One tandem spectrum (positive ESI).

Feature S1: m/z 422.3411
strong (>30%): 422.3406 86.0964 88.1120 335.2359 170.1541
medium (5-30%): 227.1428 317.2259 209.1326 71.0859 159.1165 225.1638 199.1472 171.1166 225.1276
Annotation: Tentative formulas, best first: C29H44NO+, score 0.77. If C29H44NO+: main product ions: 335.2359 C24H31O+, 227.1428 C16H19O+, 225.1638 C17H21+, 225.1276 C16H17O+, 209.1326 C16H17+, 199.1472 C15H19+, 171.1166 C13H15+, 170.1541 C10H20NO+, 159.1165 C12H15+, 88.1120 C5H14N+, 86.0964 C5H12N+, 71.0859 C5H11+. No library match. Observed at 313 s.

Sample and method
Instrument: Q Exactive
Preparation in this study: Bile acid standards analysed by reverse-phase C18 UHPLC on a Thermo Q Exactive in positive electrospray mode with MS/MS; sulfadimethoxine internal standard.
Material: cholic acid conjugated with Ile
Run type: standard
Dataset: ONR Primary Bile acids
